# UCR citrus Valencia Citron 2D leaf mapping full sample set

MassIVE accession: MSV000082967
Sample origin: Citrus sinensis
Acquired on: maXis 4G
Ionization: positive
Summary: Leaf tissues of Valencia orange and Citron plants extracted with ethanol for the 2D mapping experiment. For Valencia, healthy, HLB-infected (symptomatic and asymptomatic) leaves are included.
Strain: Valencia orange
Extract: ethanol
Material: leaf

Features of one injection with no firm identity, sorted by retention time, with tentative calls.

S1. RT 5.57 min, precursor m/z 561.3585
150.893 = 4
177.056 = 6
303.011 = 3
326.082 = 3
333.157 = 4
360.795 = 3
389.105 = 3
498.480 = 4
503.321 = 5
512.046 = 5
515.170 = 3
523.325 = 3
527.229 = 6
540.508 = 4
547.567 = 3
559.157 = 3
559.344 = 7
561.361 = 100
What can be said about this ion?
Best ion formula, uncertain: C27H54NaO10+. Another ion of the same compound would help confirm this.

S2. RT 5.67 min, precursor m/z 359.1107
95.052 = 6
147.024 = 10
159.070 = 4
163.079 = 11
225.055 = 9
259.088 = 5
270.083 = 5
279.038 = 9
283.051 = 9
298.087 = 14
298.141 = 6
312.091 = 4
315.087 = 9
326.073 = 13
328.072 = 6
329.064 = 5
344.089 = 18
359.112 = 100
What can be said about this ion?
Best ion formula, uncertain: C19H19O7+.

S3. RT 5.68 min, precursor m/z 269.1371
91.053 = 11 C7H7+ (loss of C7H14O5)
107.083 = 34
107.122 = 7
135.079 = 65 C9H11O+ (loss of C5H10O4)
136.081 = 14
137.093 = 7
163.074 = 100 C10H11O2+ (loss of C4H10O3)
164.077 = 5
167.014 = 5
181.121 = 80 C11H17O2+ (loss of C3H4O3)
182.125 = 9
191.107 = 24 C12H15O2+ (loss of C2H6O3)
195.098 = 11
196.097 = 9
209.113 = 20
214.115 = 9
232.040 = 5
241.142 = 18 C13H21O4+ (loss of CO)
What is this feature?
Likely formula C14H20O5 ([M+H]+, ion C14H21O5+). A better scan would help confirm this. (p = 0.76)

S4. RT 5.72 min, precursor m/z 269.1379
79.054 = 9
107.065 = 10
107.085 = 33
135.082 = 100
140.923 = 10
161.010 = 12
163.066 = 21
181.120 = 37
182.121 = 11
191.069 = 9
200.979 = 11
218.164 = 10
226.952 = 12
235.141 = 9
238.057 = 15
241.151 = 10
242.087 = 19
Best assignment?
Composition C14H21O5+; not identified further. A better scan would help confirm this.

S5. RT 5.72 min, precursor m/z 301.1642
107.043 = 13
107.082 = 65
120.059 = 12
135.079 = 61 C9H11O+ (loss of C6H14O5)
153.092 = 12
161.070 = 12
163.072 = 78
164.078 = 16
167.108 = 11
181.121 = 87 C11H17O2+ (loss of C4H8O4)
182.129 = 23
191.107 = 15 C12H15O2+ (loss of C3H10O4)
195.105 = 43
209.119 = 44
210.119 = 22
241.143 = 100 C13H21O4+ (loss of C2H4O2)
242.151 = 16
269.138 = 67 C14H21O5+ (loss of CH4O)
Best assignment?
Likely formula C15H24O6 ([M+H]+, ion C15H25O6+). A better scan would help confirm this. (p = 0.91)

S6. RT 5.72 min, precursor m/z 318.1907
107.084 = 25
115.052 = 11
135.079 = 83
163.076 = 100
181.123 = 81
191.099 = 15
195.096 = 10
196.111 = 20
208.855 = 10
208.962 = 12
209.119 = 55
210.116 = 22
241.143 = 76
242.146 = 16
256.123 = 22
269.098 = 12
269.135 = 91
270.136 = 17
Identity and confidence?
Composition C15H28NO6+; not identified further. A better scan would help confirm this. Some main peaks are unassigned, so the spectrum may be mixed.

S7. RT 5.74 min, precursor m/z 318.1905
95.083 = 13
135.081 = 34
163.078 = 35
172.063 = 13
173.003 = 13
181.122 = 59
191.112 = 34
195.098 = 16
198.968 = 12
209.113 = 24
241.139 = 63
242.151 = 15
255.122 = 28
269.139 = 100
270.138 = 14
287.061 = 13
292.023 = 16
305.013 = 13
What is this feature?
Composition C15H28NO6+; not identified further. A better scan would help confirm this. Some main peaks are unassigned, so the spectrum may be mixed.

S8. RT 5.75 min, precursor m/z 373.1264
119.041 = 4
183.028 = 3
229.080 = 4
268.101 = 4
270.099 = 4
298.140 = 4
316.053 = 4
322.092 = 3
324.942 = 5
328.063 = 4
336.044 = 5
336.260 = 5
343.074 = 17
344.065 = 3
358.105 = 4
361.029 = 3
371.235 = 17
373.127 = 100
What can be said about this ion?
Composition C20H21O7+; not identified further. A better scan would help confirm this.

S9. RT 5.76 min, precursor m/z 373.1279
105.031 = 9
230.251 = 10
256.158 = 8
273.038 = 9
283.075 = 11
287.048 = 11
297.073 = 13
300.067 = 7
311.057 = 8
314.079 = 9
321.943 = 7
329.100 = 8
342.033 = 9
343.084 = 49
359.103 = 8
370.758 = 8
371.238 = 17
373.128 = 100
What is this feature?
Best ion formula, uncertain: C20H21O7+.

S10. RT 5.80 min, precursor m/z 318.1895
107.085 = 38 C8H11+
117.067 = 9
119.085 = 10 C9H11+ (loss of C6H17NO6)
128.102 = 8
135.080 = 34 C9H11O+ (loss of C6H17NO5)
163.073 = 55
167.109 = 15
181.122 = 92 C11H17O2+ (loss of C4H11NO4)
182.125 = 11
191.108 = 16
195.101 = 10
209.119 = 24
210.123 = 11
211.892 = 8
241.141 = 37 C13H21O4+ (loss of C2H7NO2)
242.143 = 8
269.138 = 100 C14H21O5+ (loss of CH7NO)
270.142 = 15
What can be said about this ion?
Likely formula C15H24O6 ([M+NH4]+, ion C15H28NO6+). A better scan would help confirm this. (p = 0.92)

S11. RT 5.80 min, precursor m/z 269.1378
107.084 = 37 C8H11+ (loss of C6H10O5)
135.079 = 100 C9H11O+ (loss of C5H10O4)
136.089 = 16
142.949 = 10
163.033 = 14
163.074 = 75 C10H11O2+ (loss of C4H10O3)
164.079 = 12
167.100 = 23
181.121 = 40 C11H17O2+ (loss of C3H4O3)
190.027 = 11
191.108 = 17
195.098 = 26
208.049 = 11
209.121 = 21
219.034 = 11
241.151 = 8
247.063 = 13
263.027 = 8
What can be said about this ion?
Likely formula C14H20O5 ([M+H]+, ion C14H21O5+). A better scan would help confirm this. (p = 0.72).
Ranked candidates: CCC(C)(C(=O)CC1C(=O)OC(C)(O)C1C)C(=O)OC as [M+H-H2O]+, p=0.12; methyl 5-[5-(3-methoxy-3-oxopropyl)furan-2-yl]pentanoate, COC(=O)CCCCc1ccc(CCC(=O)OC)o1 as [M+H]+, p=0.11; CCCc1oc(CCC(=O)OC)c(C(=O)OC)c1C as [M+H]+, p=0.09; none of these, p=0.68

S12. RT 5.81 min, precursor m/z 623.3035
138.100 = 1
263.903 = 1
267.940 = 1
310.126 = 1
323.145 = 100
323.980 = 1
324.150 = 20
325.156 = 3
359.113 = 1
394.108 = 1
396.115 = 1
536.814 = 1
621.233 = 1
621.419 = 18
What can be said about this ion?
Best ion formula, uncertain: C30H48NaO12+. (p = 0.52)

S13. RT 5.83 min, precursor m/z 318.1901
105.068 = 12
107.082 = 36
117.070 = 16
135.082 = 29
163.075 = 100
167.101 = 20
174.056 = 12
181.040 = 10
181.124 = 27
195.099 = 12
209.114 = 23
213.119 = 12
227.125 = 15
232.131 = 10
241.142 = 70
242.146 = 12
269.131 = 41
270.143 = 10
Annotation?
Composition C15H28NO6+; not identified further. A better scan would help confirm this.

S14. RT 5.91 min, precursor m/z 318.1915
121.062 = 24
145.022 = 9
149.058 = 21 C9H9O2+ (loss of C6H19NO4)
167.107 = 40 C10H15O2+ (loss of C5H13NO4)
195.100 = 44
196.059 = 8
196.102 = 8
223.096 = 13 C12H15O4+ (loss of C3H13NO2)
227.127 = 16 C12H19O4+ (loss of C3H9NO2)
241.097 = 8
241.143 = 95 C13H21O4+ (loss of C2H7NO2)
242.143 = 13
253.116 = 9
255.120 = 34
269.138 = 100 C14H21O5+ (loss of CH7NO)
270.140 = 10
291.114 = 8
301.161 = 10 C15H25O6+ (loss of NH3)
Which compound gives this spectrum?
Likely formula C15H24O6 ([M+NH4]+, ion C15H28NO6+). A better scan would help confirm this. (p = 0.92)

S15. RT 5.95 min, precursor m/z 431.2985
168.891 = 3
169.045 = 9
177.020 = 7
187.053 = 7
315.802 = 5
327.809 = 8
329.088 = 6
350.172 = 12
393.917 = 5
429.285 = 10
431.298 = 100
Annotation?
Best ion formula, uncertain: C21H44NaO7+. Another ion of the same compound would help confirm this.

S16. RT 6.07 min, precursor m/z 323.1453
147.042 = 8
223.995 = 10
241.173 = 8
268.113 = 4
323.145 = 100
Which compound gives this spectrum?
Best ion formula, uncertain: C15H24NaO6+. Another ion of the same compound would help confirm this.

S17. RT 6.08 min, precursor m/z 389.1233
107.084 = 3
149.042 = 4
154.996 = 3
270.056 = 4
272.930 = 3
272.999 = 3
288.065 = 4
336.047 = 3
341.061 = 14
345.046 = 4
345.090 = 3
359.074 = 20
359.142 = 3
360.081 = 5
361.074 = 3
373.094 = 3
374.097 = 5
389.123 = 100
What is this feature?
Likely formula C20H20O8 ([M+H]+, ion C20H21O8+).

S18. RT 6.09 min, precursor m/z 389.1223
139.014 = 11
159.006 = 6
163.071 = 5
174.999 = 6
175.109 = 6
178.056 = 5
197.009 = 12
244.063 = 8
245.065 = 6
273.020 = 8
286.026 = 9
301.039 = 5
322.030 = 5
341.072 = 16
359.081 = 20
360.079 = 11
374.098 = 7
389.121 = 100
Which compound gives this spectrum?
Composition C20H21O8+; not identified further. A better scan would help confirm this.

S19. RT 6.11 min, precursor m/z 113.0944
84.047 = 10
85.085 = 4
95.084 = 54 C7H11+ (loss of H2O)
96.088 = 4
100.937 = 5
113.096 = 100 C7H13O+ (precursor)
Which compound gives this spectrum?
Likely formula C7H12O ([M+H]+, ion C7H13O+). (p = 0.81)

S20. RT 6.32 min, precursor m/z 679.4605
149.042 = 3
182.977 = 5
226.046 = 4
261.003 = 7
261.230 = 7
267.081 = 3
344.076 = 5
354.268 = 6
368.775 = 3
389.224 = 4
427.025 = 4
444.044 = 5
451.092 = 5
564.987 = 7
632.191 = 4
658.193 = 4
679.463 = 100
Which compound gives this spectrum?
Best ion formula, uncertain: C33H68NaO12+. Another ion of the same compound would help confirm this.

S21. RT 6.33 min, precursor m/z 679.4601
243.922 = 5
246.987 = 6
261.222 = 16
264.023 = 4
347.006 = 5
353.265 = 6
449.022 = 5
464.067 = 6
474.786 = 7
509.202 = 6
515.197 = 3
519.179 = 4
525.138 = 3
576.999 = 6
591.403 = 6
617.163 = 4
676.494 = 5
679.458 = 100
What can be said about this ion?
Best ion formula, uncertain: C33H68NaO12+. Another ion of the same compound would help confirm this.

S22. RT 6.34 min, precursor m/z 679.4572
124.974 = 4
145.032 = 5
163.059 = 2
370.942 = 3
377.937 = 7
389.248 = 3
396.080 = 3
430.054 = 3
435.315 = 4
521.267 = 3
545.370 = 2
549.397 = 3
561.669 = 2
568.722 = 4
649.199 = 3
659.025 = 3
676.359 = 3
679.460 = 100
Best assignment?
Best ion formula, uncertain: C33H68NaO12+. Another ion of the same compound would help confirm this.

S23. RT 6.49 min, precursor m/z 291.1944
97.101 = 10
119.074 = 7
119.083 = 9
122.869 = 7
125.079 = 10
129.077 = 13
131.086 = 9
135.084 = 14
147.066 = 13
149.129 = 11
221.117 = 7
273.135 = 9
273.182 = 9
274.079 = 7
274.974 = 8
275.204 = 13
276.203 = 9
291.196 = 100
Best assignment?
Best ion formula, uncertain: C18H27O3+. A better scan would help confirm this.

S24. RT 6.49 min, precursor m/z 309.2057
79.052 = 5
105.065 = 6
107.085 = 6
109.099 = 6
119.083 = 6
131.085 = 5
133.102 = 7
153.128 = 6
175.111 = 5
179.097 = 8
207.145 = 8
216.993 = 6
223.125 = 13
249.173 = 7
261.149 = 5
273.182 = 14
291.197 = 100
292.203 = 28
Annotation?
Likely formula C18H28O4 ([M+H]+, ion C18H29O4+).

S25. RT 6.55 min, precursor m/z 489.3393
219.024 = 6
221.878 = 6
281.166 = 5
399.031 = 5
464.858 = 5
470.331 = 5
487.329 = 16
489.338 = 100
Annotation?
Best ion formula, uncertain: C24H50NaO8+. Another ion of the same compound would help confirm this.
